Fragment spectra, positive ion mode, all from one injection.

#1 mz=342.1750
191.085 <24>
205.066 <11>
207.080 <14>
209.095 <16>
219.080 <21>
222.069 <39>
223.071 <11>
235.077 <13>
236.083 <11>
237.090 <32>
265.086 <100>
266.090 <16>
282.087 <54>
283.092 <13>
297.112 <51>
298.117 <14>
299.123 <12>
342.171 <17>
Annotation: Composition C20H24NO4+; not identified further. Likely class: Aporphines. tR 172 s.
Annotated peaks: m/z 342.171 precursor; m/z 299.123 C18H19O4+ (C2H5N lost); m/z 297.112 C18H17O4+ (C2H7N lost); m/z 265.086 C17H13O3+ (C3H11NO lost); m/z 237.090 C16H13O2+; m/z 209.095 C15H13O+; m/z 207.080 C15H11O+; m/z 191.085 C15H11+
Ranked candidates for C20H23NO4 [M+H]+: Magnoflorine, COc1cc2c3c(c1[O-])-c1c(ccc(OC)c1O)CC3[N+](C)(C)CC2: 30%; not listed: 70%

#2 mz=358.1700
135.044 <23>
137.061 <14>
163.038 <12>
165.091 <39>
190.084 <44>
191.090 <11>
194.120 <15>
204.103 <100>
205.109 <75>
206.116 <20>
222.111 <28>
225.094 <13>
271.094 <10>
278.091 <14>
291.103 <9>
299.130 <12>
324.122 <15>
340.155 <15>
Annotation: Likely calcium adduct ion: CaC17H29NO3Na+. tR 175 s.

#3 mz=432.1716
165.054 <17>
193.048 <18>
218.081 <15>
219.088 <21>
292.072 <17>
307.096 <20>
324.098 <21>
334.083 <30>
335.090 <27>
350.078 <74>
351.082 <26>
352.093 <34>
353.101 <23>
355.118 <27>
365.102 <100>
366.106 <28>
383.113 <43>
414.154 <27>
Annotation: Likely metal adduct ion. tR 219 s.

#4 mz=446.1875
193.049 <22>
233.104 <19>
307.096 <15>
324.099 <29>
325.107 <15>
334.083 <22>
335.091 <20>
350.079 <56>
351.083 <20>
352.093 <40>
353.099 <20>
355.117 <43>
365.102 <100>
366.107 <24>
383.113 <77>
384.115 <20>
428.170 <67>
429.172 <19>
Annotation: Tentatively Narceine, COc1ccc(C(=O)Cc2c(CCN(C)C)cc3c(c2OC)OCO3)c(C(=O)O)c1OC (C23H27NO8, [M+H]+). tR 223 s.
Annotated peaks: m/z 428.170 C23H26NO7+ (H2O lost); m/z 383.113 C21H19O7+ (C2H9NO lost); m/z 365.102 C21H17O6+ (C2H11NO2 lost); m/z 355.117 C20H19O6+ (C3H9NO2 lost); m/z 335.091 C20H15O5+; m/z 325.107 C19H17O5+; m/z 193.049 C10H9O4+
Ranked candidates for C23H27NO8 [M+H]+: Narceine, COc1ccc(C(=O)Cc2c(CCN(C)C)cc3c(c2OC)OCO3)c(C(=O)O)c1OC: 68%; not listed: 32%

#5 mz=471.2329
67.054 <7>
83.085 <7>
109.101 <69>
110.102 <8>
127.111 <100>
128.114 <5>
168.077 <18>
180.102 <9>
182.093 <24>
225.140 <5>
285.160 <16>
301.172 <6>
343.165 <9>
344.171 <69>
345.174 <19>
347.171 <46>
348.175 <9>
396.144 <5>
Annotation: Tentative composition C20H39O10S+. This ion alone may not settle the call. tR 229 s.
Annotated peaks: m/z 347.171 C16H27O8+; m/z 127.111 C8H15O+; m/z 109.101 C8H13+; m/z 83.085 C6H11+; m/z 67.054 C5H7+

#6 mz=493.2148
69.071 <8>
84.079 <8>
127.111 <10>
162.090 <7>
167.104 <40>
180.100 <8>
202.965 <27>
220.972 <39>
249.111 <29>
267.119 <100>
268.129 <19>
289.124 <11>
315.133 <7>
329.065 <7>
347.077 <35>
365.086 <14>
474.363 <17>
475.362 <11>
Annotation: Tentative composition C20H38NaO10S+. A better scan would help confirm this. tR 236 s.
Annotated peaks: m/z 365.086 C12H22NaO9S+; m/z 347.077 C12H20NaO8S+; m/z 167.104 C8H16NaO2+; m/z 127.111 C8H15O+; m/z 69.071 C5H9+

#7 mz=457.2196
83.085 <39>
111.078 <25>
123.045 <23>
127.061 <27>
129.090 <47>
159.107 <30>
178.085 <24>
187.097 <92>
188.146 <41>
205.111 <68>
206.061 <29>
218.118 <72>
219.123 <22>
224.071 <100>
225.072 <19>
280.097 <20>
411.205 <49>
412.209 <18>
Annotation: Tentative composition C28H29N2O4+. tR 245 s.
Annotated peaks: m/z 411.205 C27H27N2O2+ (CH2O2 lost); m/z 280.097 C17H14NO3+; m/z 224.071 C14H10NO2+; m/z 218.118 C13H16NO2+; m/z 206.061 C14H8NO+; m/z 187.097 C9H15O4+; m/z 178.085 C10H12NO2+; m/z 129.090 C7H13O2+; m/z 111.078 C7H11O+; m/z 83.085 C6H11+

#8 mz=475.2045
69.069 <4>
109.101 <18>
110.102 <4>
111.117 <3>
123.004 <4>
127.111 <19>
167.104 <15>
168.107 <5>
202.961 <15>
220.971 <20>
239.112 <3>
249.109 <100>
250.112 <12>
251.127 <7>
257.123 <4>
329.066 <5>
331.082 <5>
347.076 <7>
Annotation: Tentative composition C20H36NaO9S+. tR 262 s.
Annotated peaks: m/z 347.076 C12H20NaO8S+; m/z 331.082 C12H20NaO7S+; m/z 329.066 C12H18NaO7S+; m/z 202.961 C4H4NaO6S+; m/z 127.111 C8H15O+; m/z 109.101 C8H13+; m/z 69.069 C5H9+

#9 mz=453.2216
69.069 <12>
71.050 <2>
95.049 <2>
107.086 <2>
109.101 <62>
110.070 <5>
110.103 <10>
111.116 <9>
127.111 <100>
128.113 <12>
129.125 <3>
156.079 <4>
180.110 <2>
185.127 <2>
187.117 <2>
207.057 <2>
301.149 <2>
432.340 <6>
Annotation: Tentative composition C20H37O9S+. This ion alone may not settle the call. tR 263 s.
Annotated peaks: m/z 127.111 C8H15O+; m/z 111.116 C8H15+; m/z 109.101 C8H13+; m/z 69.069 C5H9+

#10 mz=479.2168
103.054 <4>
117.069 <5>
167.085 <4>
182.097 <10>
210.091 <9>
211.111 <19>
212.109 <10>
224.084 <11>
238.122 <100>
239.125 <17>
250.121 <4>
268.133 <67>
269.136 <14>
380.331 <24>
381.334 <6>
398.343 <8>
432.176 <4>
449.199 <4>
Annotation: Tentative composition C28H32ClN2O3+. A better scan would help confirm this. tR 267 s.
Annotated peaks: m/z 449.199 C27H30ClN2O2+ (CH2O lost); m/z 268.133 C17H18NO2+; m/z 238.122 C16H16NO+; m/z 224.084 C12H15ClNO+; m/z 211.111 C15H15O+; m/z 210.091 C14H12NO+; m/z 182.097 C13H12N+; m/z 167.085 C13H11+; m/z 117.069 C9H9+; m/z 103.054 C8H7+

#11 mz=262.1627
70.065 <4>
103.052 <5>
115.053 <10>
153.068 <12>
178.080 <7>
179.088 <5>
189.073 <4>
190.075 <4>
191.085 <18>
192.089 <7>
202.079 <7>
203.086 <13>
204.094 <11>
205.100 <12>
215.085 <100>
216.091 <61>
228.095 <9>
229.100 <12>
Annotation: Composition C19H20N+; not identified further. Likely class: Dibenzocycloheptenes. tR 267 s.
Annotated peaks: m/z 205.100 C16H13+ (C3H7N lost); m/z 203.086 C16H11+ (C3H9N lost); m/z 191.085 C15H11+ (C4H9N lost); m/z 153.068 C12H9+; m/z 115.053 C9H7+; m/z 103.052 C8H7+; m/z 70.065 C4H8N+

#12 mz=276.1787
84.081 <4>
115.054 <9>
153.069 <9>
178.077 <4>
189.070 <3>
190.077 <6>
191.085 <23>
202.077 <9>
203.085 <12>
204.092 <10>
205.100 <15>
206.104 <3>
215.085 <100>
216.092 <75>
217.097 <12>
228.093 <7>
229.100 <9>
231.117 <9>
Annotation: Tentative composition C20H22N+. tR 270 s.
Annotated peaks: m/z 231.117 C18H15+ (C2H7N lost); m/z 205.100 C16H13+ (C4H9N lost); m/z 203.085 C16H11+ (C4H11N lost); m/z 191.085 C15H11+ (C5H11N lost); m/z 153.069 C12H9+; m/z 115.054 C9H7+; m/z 84.081 C5H10N+

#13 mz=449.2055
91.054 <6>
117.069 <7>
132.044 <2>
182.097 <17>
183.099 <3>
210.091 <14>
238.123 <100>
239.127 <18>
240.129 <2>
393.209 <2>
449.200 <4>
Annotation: [M+H]+ of C27H29ClN2O2, probably NC(=O)C(CCN1CCC(O)(c2ccc(Cl)cc2)CC1)(c1ccccc1)c1ccccc1. Likely class: Benzene and substituted derivatives. tR 274 s.
Annotated peaks: m/z 449.200 precursor; m/z 238.123 C16H16NO+ (piece *CCC(C(N)=O)(c1ccccc1)c1ccccc1); m/z 210.091 C14H12NO+ (piece *C(C(N)=O)(c1ccccc1)c1ccccc1); m/z 182.097 C13H12N+; m/z 117.069 C9H9+; m/z 91.054 C7H7+
Ranked candidates for C27H29ClN2O2 [M+H]+: NC(=O)C(CCN1CCC(O)(c2ccc(Cl)cc2)CC1)(c1ccccc1)c1ccccc1: 79%; not listed: 21%

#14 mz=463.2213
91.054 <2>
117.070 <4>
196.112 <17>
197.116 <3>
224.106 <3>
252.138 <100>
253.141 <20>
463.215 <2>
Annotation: Tentatively desmethyl loperamide, CNC(=O)C(CCN1CCC(O)(c2ccc(Cl)cc2)CC1)(c1ccccc1)c1ccccc1 (C28H31ClN2O2, [M+H]+). A better scan would help confirm this. tR 289 s.
Annotated peaks: m/z 463.215 precursor; m/z 252.138 C17H18NO+; m/z 196.112 C14H14N+; m/z 117.070 C9H9+
Ranked candidates for C28H31ClN2O2 [M+H]+: desmethyl loperamide, CNC(=O)C(CCN1CCC(O)(c2ccc(Cl)cc2)CC1)(c1ccccc1)c1ccccc1: 69%; not listed: 31%

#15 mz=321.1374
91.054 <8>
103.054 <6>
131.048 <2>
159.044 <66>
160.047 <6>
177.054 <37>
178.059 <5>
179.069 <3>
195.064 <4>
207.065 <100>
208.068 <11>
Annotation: [M+H]+ of C17H20O6, probably mycophenolic acid, COc1c(C)c2c(c(O)c1CC=C(C)CCC(=O)O)C(=O)OC2. Likely class: Isocoumarans. tR 294 s.
Annotated peaks: m/z 207.065 C11H11O4+ (piece *Cc1c(O)c2c(c(C)c1OC)COC2=O); m/z 177.054 C10H9O3+; m/z 159.044 C10H7O2+; m/z 103.054 C8H7+; m/z 91.054 C7H7+ benzyl/tropylium
Ranked candidates for C17H20O6 [M+H]+: mycophenolic acid, COc1c(C)c2c(c(O)c1CC=C(C)CCC(=O)O)C(=O)OC2: 83%; not listed: 17%

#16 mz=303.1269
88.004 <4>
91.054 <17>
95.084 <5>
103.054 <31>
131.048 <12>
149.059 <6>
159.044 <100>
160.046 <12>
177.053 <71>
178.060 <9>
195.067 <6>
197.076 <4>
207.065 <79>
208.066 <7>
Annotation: Tentative composition C17H19O5+. This ion alone may not settle the call. tR 295 s.
Annotated peaks: m/z 207.065 C11H11O4+ (C6H8O lost); m/z 177.053 C10H9O3+; m/z 159.044 C10H7O2+; m/z 149.059 C9H9O2+; m/z 131.048 C9H7O+; m/z 103.054 C8H7+; m/z 95.084 C7H11+; m/z 91.054 C7H7+

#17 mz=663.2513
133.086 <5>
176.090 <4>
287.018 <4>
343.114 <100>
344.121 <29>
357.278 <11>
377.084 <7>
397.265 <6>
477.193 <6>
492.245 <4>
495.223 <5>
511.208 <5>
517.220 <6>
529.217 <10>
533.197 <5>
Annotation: Tentatively mycophenolic acid, COc1c(C)c2c(c(O)c1CC=C(C)CCC(=O)O)C(=O)OC2 (C17H20O6, [2M+Na]+). This ion alone may not settle the call. tR 296 s.
Annotated peaks: m/z 133.086 C6H13O3+

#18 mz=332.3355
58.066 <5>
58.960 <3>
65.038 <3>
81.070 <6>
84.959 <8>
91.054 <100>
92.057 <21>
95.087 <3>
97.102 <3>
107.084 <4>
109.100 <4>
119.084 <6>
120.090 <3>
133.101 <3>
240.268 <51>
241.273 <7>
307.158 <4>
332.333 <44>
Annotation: [M]+ of C23H42N; probably Benzyl-dimethyl-tetradecylammonium, CCCCCCCCCCCCCC[N+](C)(C)Cc1ccccc1 or a near isomer. Likely class: Benzene and substituted derivatives. A better scan would help confirm this. tR 422 s.
Annotated peaks: m/z 332.333 precursor; m/z 240.268 C16H34N+ (C7H8 lost); m/z 119.084 C9H11+; m/z 107.084 C8H11+; m/z 91.054 C7H7+; m/z 81.070 C6H9+; m/z 58.066 C3H8N+
Ranked candidates for C23H42N [M]+: Benzyl-dimethyl-tetradecylammonium, CCCCCCCCCCCCCC[N+](C)(C)Cc1ccccc1: 81%; not listed: 19%

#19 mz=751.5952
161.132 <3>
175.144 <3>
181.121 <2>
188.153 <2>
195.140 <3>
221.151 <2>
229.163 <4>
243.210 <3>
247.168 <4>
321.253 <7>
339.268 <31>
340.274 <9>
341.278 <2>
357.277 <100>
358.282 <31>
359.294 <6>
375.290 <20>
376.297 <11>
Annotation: [M+H]+ of C48H78O6; a weak lead is CC(CCC(=O)O)C1CCC2C3CCC4CC(OC(=O)CCC(C)C5CCC6C7CCC8CC(O)CCC8(C)C7CC(O)C56C)CCC4(C)C3CCC12C or something close to it. Likely class: Steroids and steroid derivatives. tR 424 s.
Annotated peaks: m/z 375.290 C24H39O3+; m/z 359.294 C24H39O2+; m/z 357.277 C24H37O2+; m/z 339.268 C24H35O+; m/z 321.253 C24H33+; m/z 247.168 C16H23O2+
Ranked candidates for C48H78O6 [M+H]+: CC(CCC(=O)O)C1CCC2C3CCC4CC(OC(=O)CCC(C)C5CCC6C7CC(O)C8CC(O)CCC8(C)C7CCC56C)CCC4(C)C3CCC12C: 12%; CC(CCC(=O)OC1CCC2(C)C(CCC3C2CC(O)C2(C)C(C(C)CCC(=O)O)CCC32)C1)C1CCC2C3CCC4CC(O)CCC4(C)C3CCC12C: 9%; CC(CCC(=O)O)C1CCC2C3CCC4CC(OC(=O)CCC(C)C5CCC6C7CCC8CC(O)CCC8(C)C7CC(O)C56C)CCC4(C)C3CCC12C: 8%; CC(CCC(=O)OC1CCC2(C)C(C1)CC(O)C1C2CCC2(C)C(C(C)CCC(=O)O)CCC12)C1CCC2C3CCC4CC(O)CCC4(C)C3CCC12C (in silico): 6%; CC(CCC(=O)O)C1CCC2C3CCC4CC(OC(=O)CCC(C)C5CCC6C7C(O)CC8CC(O)CCC8(C)C7CCC56C)CCC4(C)C3CCC12C: 5%; not listed: 60%

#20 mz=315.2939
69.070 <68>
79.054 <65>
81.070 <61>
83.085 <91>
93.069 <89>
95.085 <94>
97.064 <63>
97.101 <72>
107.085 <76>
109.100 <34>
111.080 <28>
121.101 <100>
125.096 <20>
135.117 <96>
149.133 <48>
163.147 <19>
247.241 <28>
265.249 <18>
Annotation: Tentative composition C19H39O3+. A better scan would help confirm this. tR 488 s.
Annotated peaks: m/z 265.249 C18H33O+ (CH6O2 lost); m/z 247.241 C18H31+ (CH8O3 lost); m/z 163.147 C12H19+; m/z 149.133 C11H17+; m/z 135.117 C10H15+; m/z 125.096 C8H13O+; m/z 121.101 C9H13+; m/z 111.080 C7H11O+; m/z 109.100 C8H13+; m/z 107.085 C8H11+; m/z 97.101 C7H13+; m/z 97.064 C6H9O+; m/z 95.085 C7H11+; m/z 93.069 C7H9+; m/z 83.085 C6H11+; m/z 81.070 C6H9+; m/z 79.054 C6H7+; m/z 69.070 C5H9+

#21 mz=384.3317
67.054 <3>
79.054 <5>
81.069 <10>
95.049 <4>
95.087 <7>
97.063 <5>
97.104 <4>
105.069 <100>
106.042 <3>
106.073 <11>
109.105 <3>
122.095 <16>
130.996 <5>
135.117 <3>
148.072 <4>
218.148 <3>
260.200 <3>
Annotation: Likely formula C26H41NO ([M+H]+, ion C26H42NO+). Likely class: Fatty Acyls. tR 515 s.
Annotated peaks: m/z 122.095 C8H12N+; m/z 105.069 C8H9+; m/z 97.063 C6H9O+; m/z 95.087 C7H11+; m/z 81.069 C6H9+; m/z 79.054 C6H7+

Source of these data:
Organism: Homo sapiens
MS platform: maXis
Study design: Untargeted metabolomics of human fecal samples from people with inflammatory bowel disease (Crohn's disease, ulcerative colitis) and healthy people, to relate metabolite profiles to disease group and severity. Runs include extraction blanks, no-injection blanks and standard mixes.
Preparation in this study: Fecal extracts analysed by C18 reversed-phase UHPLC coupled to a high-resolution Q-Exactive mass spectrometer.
Material: feces
Clinical group: Crohn's disease
Title: IBD Severity Part 2 Human Samples
